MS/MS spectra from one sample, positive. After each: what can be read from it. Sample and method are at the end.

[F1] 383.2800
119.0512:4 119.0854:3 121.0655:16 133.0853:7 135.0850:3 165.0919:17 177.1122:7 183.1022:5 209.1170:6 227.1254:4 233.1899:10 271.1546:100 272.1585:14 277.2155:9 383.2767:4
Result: [M+H]+ of C22H38O5; best candidate, uncertain: Triton X-45(n=4), CC(C)(C)CC(C)(C)c1ccc(OCCOCCOCCOCCO)cc1. Likely class: Benzene and substituted derivatives. Observed at 5.6 min.
Peak assignments: 121.0655: C8H9O+ | 165.0919: C10H13O2+ | 183.1022: C10H15O3+ | 209.1170: C12H17O3+ | 233.1899: C16H25O+ | 271.1546: C14H23O5+ | 277.2155: C18H29O2+ | 383.2767: precursor
Structure candidates for C22H38O5 [M+H]+, most likely first: Triton X-45(n=4), CC(C)(C)CC(C)(C)c1ccc(OCCOCCOCCOCCO)cc1 (70%) | CCCCCC(C)(C)c1ccc(OCCOCCOCCOCCO)cc1 (4%) | something else (26%)

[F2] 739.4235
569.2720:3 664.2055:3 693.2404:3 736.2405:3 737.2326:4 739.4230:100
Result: Ion formula probably C37H64NaO13+. Another ion of the same compound would help confirm this. Observed at 6.8 min.

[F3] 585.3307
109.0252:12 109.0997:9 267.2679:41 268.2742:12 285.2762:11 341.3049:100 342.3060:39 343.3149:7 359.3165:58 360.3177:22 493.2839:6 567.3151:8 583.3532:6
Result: Likely the lipid SQMG 18:0 (C27H52O11S, [M+H]+). Observed at 6.5 min.
Peak assignments: 267.2679: C18H35O+ | 341.3049: C21H41O3+ | 359.3165: C21H43O4+ | 493.2839: C24H45O8S+ (loss of C3H8O3)

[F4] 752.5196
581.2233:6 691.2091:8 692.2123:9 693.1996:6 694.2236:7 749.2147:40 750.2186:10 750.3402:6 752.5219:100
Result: Ion formula probably C40H76NNaO8P+. This scan alone may not settle the call. Observed at 6.8 min.

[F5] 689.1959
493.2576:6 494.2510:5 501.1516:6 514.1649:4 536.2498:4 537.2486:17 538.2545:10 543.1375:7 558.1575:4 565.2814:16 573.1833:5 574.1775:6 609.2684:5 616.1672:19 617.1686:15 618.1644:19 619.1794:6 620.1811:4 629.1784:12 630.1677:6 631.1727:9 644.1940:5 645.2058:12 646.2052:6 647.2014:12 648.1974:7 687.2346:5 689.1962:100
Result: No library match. No confident formula. Precursor loses CO2 to 645.2058, C6H10O4 to 543.1375. Observed at 6.7 min.

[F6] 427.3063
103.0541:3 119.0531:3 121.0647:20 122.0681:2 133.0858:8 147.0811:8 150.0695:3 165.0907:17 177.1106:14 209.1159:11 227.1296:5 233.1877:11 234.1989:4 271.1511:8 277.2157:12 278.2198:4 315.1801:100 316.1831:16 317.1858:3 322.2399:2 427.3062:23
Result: Likely CC(C)(C)CC(C)(C)c1ccc(OCCOCCOCCOCCOCCO)cc1 (C24H42O6, [M+H]+). Likely class: Benzene and substituted derivatives. Observed at 5.5 min.
Peak assignments: 121.0647: C8H9O+ | 147.0811: C10H11O+ | 165.0907: C10H13O2+ | 209.1159: C12H17O3+ | 277.2157: C18H29O2+ | 315.1801: C16H27O6+ | 427.3062: precursor
Structure candidates for C24H42O6 [M+H]+, most likely first: CC(C)(C)CC(C)(C)c1ccc(OCCOCCOCCOCCOCCO)cc1 (73%) | something else (27%)

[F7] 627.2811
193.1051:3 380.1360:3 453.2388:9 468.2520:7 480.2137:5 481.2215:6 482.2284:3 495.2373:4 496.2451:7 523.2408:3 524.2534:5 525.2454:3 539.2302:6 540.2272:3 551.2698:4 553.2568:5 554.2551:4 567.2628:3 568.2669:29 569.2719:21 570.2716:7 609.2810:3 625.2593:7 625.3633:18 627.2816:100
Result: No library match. No confident formula. Precursor loses C5H8O4 to 495.2373, C6H10O4 to 481.2215. Observed at 6.0 min.

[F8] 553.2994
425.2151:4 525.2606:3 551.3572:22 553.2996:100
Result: Ion formula probably C28H42N4NaO6+. Observed at 6.3 min.

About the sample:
Species: Cyanobacteria
Acquired on: maXis
Study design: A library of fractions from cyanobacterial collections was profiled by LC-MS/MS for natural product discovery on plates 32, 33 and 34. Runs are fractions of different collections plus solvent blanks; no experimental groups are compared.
Study: Cyanobacteria Plate 32 33 34
Tags: cyanobacterial extracts
